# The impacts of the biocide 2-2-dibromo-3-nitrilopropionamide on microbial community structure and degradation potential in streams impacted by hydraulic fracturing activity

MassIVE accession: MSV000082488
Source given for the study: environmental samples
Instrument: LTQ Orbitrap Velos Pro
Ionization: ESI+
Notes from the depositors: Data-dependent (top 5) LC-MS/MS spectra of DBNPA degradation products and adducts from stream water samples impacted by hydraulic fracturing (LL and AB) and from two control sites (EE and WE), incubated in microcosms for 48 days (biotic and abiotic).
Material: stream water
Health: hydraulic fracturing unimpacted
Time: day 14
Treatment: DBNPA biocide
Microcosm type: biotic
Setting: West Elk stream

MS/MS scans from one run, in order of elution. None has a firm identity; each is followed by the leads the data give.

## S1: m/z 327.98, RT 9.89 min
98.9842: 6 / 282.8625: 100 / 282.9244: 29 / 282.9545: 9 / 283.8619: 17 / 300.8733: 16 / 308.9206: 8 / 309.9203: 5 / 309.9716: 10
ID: Likely inorganic or metal-containing ion.

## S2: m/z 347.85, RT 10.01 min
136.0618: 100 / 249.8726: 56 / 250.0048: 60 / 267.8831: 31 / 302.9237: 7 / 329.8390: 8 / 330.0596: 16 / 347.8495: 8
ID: Formula: undetermined. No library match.

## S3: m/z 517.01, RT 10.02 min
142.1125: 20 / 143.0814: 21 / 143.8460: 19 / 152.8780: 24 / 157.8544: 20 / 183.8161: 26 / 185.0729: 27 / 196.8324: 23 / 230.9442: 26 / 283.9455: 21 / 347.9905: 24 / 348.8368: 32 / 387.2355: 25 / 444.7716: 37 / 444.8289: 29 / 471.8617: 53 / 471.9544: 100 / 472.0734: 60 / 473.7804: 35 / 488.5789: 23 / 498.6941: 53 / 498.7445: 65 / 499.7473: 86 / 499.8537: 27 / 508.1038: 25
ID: Formula: undetermined. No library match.

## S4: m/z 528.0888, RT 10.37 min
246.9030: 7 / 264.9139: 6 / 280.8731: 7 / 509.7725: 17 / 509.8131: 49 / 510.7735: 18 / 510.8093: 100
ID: Likely inorganic or metal-containing ion.

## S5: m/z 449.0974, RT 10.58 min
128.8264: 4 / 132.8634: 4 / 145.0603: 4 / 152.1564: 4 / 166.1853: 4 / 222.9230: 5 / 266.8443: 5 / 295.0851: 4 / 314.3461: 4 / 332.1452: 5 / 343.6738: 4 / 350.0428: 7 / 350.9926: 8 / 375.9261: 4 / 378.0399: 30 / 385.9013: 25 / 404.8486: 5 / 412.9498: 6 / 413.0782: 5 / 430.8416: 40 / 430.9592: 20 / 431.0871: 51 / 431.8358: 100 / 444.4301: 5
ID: Likely inorganic or metal-containing ion.

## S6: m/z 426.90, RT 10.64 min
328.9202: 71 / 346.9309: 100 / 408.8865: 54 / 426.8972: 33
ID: Likely inorganic or metal-containing ion.

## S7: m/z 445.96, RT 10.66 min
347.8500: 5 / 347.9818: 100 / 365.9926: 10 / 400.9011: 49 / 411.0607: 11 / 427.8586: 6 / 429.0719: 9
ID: Likely inorganic or metal-containing ion.

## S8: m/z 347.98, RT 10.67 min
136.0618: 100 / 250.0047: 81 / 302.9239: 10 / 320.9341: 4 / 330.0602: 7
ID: Formula: undetermined. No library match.

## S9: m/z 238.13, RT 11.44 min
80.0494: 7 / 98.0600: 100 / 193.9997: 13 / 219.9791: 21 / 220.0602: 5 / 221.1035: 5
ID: Formula: undetermined. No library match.

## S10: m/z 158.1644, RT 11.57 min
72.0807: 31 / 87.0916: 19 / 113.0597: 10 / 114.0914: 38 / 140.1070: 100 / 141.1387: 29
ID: Formula: undetermined. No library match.

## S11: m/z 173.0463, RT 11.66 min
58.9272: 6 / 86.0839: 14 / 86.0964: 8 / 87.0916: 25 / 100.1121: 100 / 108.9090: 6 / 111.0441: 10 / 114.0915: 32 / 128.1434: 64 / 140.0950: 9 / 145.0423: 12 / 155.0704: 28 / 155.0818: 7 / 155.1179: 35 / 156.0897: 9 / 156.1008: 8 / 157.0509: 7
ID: Formula: undetermined. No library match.

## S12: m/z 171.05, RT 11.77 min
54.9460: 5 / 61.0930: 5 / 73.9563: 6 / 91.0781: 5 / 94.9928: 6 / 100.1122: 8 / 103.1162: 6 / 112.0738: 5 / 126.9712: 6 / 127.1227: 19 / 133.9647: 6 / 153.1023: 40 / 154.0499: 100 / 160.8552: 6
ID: Formula: undetermined. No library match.

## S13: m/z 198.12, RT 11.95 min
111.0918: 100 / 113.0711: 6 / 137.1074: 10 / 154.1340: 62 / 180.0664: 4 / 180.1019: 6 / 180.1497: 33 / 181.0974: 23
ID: Formula: undetermined. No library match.

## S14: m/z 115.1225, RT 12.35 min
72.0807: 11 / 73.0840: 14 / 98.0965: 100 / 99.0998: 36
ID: Formula: undetermined. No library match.

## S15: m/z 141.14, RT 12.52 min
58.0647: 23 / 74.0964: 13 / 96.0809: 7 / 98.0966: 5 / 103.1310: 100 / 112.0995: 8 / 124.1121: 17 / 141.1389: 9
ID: Formula: undetermined. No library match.

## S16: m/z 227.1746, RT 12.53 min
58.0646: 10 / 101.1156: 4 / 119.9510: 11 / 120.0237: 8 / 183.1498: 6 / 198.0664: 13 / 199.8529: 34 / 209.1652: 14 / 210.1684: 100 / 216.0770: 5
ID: Formula: undetermined. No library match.

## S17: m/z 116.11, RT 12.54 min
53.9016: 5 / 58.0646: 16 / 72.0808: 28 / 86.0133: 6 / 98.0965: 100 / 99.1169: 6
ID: Formula: undetermined. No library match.

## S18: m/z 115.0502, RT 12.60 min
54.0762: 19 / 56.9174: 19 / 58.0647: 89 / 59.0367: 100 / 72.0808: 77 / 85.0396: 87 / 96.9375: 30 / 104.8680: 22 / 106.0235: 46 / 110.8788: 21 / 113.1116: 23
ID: Formula: undetermined. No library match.

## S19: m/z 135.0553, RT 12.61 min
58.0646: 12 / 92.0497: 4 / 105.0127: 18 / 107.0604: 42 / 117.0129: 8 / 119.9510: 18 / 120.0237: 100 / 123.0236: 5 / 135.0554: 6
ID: Formula: undetermined. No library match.
